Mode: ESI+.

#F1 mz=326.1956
85.0285 31 C4H5O2+
91.0180 8
97.0284 6 C5H5O2+
109.0646 5 C7H9O+
127.0390 11 C6H7O3+
131.0859 5 C10H11+
145.0493 10 C6H9O4+
147.0805 21 C10H11O+
175.0753 11 C11H11O2+
203.0703 59
217.1229 20 C14H17O2+
245.1171 62 C15H17O3+
263.1273 100 C15H19O4+
281.1378 23 C15H21O5+
Annotation: Ion C17H28NO5+, likely [M+NH4]+ of C17H24O5; structure open. Likely class: Prenol lipids. This scan alone may not settle the call. Confidence 0.90. Observed at 269 s.
Possible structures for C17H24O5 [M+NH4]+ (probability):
0.28 CCOC(=O)C1=CC2C(C(C)C)CCC3(CO3)C2C(=O)OC1
0.72 other

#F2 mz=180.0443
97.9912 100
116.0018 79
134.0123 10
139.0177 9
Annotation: Probably not a sample metabolite as such: calcium adduct ion, CaC6H10N3O+. Confidence 0.90. Observed at 285 s.

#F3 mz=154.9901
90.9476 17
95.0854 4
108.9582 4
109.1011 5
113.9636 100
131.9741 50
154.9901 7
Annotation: Probably not a sample metabolite as such: iron adduct ion, FeC4H7N2O+. Confidence 0.92. Observed at 285 s.

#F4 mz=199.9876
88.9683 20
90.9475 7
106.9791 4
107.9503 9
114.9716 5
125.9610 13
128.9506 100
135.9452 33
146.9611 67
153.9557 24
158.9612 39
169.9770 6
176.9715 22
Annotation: Likely inorganic or metal-containing ion. Confidence 0.80. Observed at 289 s.

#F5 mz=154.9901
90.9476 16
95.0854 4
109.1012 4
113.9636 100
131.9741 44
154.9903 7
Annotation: Probably not a sample metabolite as such: iron adduct ion, FeC4H7N2O+. Confidence 0.92. Observed at 297 s.

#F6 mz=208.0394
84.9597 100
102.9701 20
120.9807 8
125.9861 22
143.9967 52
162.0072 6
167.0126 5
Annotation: Probably not a sample metabolite as such: calcium adduct ion, CaC7H10N3O2+. Confidence 0.80. Observed at 298 s.

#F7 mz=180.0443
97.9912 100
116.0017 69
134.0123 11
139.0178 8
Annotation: Probably not a sample metabolite as such: calcium adduct ion, CaC6H10N3O+. Confidence 0.90. Observed at 298 s.

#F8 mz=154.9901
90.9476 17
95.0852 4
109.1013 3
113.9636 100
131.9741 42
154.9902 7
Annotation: Probably not a sample metabolite as such: iron adduct ion, FeC4H7N2O+. Confidence 0.92. Observed at 302 s.

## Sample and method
Acquired on: Q Exactive
Study design: A natural product standard mixture of about 300 compounds was analysed by LC-MS/MS with post-column infusion of sodium acetate, ammonium acetate or water as control. The design tests whether adduct ion abundances respond to the infused salt, validating ion identity molecular networking.
This injection: material: NIH natural product standard mixture; treatment: post-column water (control)
Dataset: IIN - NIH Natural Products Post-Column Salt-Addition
